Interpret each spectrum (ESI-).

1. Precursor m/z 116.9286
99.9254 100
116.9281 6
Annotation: Likely inorganic or metal-containing ion. A better scan would help confirm this. (p = 0.78). RT 13.3 min. CE 45.

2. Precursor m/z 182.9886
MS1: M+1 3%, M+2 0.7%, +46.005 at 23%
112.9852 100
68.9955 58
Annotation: Fragments: 112.9852 C2F3O2-, 68.9955 CF3-. Ion formula C3HF6O2-; adduct and structure open. (p = 0.92). RT 13.1 min. CE 20.

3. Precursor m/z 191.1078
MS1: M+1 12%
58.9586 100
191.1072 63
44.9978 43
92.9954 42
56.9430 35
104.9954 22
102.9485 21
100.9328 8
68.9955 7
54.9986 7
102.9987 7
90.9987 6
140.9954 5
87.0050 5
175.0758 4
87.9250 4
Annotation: Main product ions: 175.0758 C11H11O2-, 44.9978 CHO2-. Ion formula probably C12H15O2-. Some main peaks are unassigned, so the spectrum may be mixed. RT 13.2 min. CE 45.

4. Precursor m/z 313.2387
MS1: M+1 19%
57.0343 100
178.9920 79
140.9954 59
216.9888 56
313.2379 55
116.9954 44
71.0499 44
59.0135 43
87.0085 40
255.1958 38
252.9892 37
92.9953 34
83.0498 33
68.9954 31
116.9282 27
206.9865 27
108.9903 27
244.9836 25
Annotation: Fragment formulas: 255.1958 C15H27O3-, 87.0085 C3H3O3-, 83.0498 C5H7O-, 71.0499 C4H7O-, 59.0135 C2H3O2-, 57.0343 C3H5O-. Ion C18H33O4-, likely [M-H]- of C18H34O4; structure open. Some main peaks are unassigned, so the spectrum may be mixed. RT 13.4 min. CE 45.

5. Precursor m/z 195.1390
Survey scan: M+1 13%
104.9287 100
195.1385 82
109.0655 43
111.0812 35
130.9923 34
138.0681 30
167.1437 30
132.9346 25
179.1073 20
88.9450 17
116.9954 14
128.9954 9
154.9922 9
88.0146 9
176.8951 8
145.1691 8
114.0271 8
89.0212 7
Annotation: Fragments: 167.1437 C11H19O-, 111.0812 C7H11O-, 109.0655 C7H9O-. Ion C12H19O2-, likely [M-H]- of C12H20O2; structure open. RT 13.4 min. CE 35.

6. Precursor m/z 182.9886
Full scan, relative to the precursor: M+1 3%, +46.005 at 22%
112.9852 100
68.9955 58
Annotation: Assigned ions: 112.9852 C2F3O2-, 68.9955 CF3-. Ion formula C3HF6O2-; adduct and structure open. (p = 0.92). RT 13.2 min. CE 20.

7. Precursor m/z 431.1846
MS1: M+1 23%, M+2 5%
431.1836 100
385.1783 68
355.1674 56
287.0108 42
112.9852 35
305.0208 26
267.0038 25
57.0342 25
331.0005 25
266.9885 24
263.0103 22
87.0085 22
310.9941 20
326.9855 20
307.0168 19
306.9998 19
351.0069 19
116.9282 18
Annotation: Mass differences fit CH2O2 to 385.1783. RT 13.4 min. CE 20.

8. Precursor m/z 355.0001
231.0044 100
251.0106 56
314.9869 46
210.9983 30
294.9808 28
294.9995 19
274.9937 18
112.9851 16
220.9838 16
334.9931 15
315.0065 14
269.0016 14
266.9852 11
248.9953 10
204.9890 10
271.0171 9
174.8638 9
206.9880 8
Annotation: Likely metal adduct ion. (p = 0.58) The spectrum may be mixed. RT 13.4 min. CE 20.

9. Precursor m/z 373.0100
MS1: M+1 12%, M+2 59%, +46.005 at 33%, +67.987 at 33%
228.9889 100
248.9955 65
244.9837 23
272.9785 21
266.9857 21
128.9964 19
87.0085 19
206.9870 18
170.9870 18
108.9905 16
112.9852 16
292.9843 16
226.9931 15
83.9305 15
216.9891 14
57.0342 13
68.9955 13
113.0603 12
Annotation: Likely metal adduct ion. (p = 0.68). RT 13.3 min. CE 35.

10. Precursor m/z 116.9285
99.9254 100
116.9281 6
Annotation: Likely inorganic or metal-containing ion. A better scan would help confirm this. (p = 0.78). RT 13.4 min. CE 45.

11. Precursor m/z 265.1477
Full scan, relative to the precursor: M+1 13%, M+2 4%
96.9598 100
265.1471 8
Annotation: Likely Dodecyl sulfate, CCCCCCCCCCCCOS(=O)(=O)O or a close isomer (C12H26O4S, [M-H]-). (p = 0.79). RT 13.0 min. CE 35.
Candidates for C12H26O4S [M-H]-, with the chance of each: Dodecyl sulfate, CCCCCCCCCCCCOS(=O)(=O)O, p=79% | none of these, p=21%

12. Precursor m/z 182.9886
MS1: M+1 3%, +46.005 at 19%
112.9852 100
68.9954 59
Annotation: Peaks explained: 112.9852 C2F3O2-, 68.9954 CF3-. Ion formula C3HF6O2-; adduct and structure open. (p = 0.93). RT 13.4 min. CE 20.

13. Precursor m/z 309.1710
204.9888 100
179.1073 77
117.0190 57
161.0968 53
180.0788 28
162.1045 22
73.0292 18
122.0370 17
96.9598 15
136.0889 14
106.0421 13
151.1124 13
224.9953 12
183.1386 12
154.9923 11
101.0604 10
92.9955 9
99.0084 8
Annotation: Fragment formulas: 179.1073 C11H15O2-, 161.0968 C11H13O-, 117.0190 C4H5O4-. Ion C17H25O5-, likely [M-H]- of C17H26O5; structure open. (p = 0.91) The spectrum may be mixed. RT 13.1 min. CE 35.

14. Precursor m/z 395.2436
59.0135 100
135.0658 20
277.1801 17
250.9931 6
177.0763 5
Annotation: Candidate ion formulas, none certain: C22H35O6- 0.68. The first would be C22H36O6 as [M-H]-. Assuming C22H35O6-: peaks explained: 277.1801 C17H25O3-, 177.0763 C7H13O5-, 135.0658 C5H11O4-, 59.0135 C2H3O2-. The spectrum may be mixed. RT 13.3 min. CE 35.

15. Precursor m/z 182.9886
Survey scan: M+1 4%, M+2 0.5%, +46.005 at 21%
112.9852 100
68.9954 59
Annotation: Ion formula C3HF6O2-; adduct and structure open. (p = 0.92). RT 13.3 min. CE 20.

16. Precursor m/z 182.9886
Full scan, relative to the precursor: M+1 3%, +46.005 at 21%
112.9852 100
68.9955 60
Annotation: Fragments: 112.9852 C2F3O2-, 68.9955 CF3-. Ion formula C3HF6O2-; adduct and structure open. (p = 0.93). RT 13.1 min. CE 20.

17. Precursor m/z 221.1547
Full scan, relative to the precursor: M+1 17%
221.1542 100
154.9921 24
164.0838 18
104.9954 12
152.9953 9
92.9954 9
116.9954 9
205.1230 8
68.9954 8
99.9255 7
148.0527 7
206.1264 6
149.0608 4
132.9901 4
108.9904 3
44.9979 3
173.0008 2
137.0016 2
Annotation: Assigned ions: 205.1230 C13H17O2-, 149.0608 C9H9O2-. Ion C14H21O2-, likely [M-H]- of C14H22O2; structure open. RT 13.1 min. CE 45.

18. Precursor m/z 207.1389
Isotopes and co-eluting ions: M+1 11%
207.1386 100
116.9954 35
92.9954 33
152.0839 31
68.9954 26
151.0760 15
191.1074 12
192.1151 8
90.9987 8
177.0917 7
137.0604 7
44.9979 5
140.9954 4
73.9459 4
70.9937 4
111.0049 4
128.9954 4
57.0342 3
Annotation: Fragment formulas: 191.1074 C12H15O2-, 177.0917 C11H13O2-, 151.0760 C9H11O2-, 137.0604 C8H9O2-. Ion C13H19O2-, likely [M-H]- of C13H20O2; structure open. RT 13.2 min. CE 45.

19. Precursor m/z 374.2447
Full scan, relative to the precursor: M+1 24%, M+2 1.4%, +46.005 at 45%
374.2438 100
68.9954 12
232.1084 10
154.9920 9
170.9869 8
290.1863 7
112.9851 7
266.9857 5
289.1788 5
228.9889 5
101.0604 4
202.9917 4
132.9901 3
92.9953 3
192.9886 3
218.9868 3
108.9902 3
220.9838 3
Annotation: Main product ions: 290.1863 C16H24N3O2-, 232.1084 C12H14N3O2-, 101.0604 C5H9O2-. Ion formula probably C21H32N3O3-. RT 13.2 min. CE 45.

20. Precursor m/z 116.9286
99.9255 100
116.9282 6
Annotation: Likely inorganic or metal-containing ion. A better scan would help confirm this. (p = 0.78). RT 13.4 min. CE 45.

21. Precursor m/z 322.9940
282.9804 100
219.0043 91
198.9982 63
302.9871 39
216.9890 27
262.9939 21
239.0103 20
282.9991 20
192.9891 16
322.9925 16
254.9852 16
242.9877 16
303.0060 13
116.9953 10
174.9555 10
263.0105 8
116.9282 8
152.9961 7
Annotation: Mass differences fit HF to 302.9871. The spectrum may be mixed. RT 13.3 min. CE 20.

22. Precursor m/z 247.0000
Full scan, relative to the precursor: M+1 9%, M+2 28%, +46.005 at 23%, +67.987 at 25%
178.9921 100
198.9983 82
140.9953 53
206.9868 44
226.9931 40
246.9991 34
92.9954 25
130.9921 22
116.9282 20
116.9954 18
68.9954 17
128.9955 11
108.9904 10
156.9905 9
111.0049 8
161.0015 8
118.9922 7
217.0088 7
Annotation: Main product ions: 226.9931 C8HF6O-, 178.9921 C7F5-, 116.9954 C5F3-, 108.9904 C3F3O-, 92.9954 C3F3-, 68.9954 CF3-. Ion C8H2F7O-, likely [M-H]- of C8H3F7O; structure open. (p = 0.89). RT 13.2 min. CE 35.
Candidates for C8H3F7O [M-H]-, with the chance of each: 4-fluoro-3,5-bis(trifluoromethyl)phenol, Oc1cc(C(F)(F)F)c(F)c(C(F)(F)F)c1, p=10% | 2-fluoro-3,5-bis(trifluoromethyl)phenol, Oc1cc(C(F)(F)F)cc(C(F)(F)F)c1F, p=8% | 3-fluoro-4,5-bis(trifluoromethyl)phenol, Oc1cc(F)c(C(F)(F)F)c(C(F)(F)F)c1, p=7% | 2-fluoro-3,4-bis(trifluoromethyl)phenol, Oc1ccc(C(F)(F)F)c(C(F)(F)F)c1F, p=4% | 3-fluoro-2,5-bis(trifluoromethyl)phenol, Oc1cc(C(F)(F)F)cc(F)c1C(F)(F)F, p=4% | none of these, p=67%

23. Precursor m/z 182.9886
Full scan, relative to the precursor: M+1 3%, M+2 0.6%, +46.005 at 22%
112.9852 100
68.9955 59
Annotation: Peaks explained: 112.9852 C2F3O2-, 68.9955 CF3-. Ion formula C3HF6O2-; adduct and structure open. (p = 0.93). RT 13.4 min. CE 20.

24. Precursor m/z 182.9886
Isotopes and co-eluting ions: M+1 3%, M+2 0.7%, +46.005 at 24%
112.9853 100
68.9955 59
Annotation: Assigned ions: 112.9853 C2F3O2-, 68.9955 CF3-. Ion formula C3HF6O2-; adduct and structure open. (p = 0.94). RT 13.0 min. CE 20.

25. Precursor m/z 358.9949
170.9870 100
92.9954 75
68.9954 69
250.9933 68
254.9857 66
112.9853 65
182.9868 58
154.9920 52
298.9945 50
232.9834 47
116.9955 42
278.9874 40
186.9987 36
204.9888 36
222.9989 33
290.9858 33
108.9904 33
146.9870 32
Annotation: Likely metal adduct ion. A better scan would help confirm this. (p = 0.76) The spectrum may be mixed. RT 13.4 min. CE 35.

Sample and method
Source: Homo sapiens
Acquired on: Thermo Orbitrap Fusion Lumos Tribrid
Preparation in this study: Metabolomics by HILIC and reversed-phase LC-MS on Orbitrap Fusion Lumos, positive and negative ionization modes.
Material: CAR-T cells
Health: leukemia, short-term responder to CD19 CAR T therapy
Treatment: rapamycin (mTOR inhibitor)
Method: reversed-phase negative mode
Sample metadata: outcome: Short term responders
Project: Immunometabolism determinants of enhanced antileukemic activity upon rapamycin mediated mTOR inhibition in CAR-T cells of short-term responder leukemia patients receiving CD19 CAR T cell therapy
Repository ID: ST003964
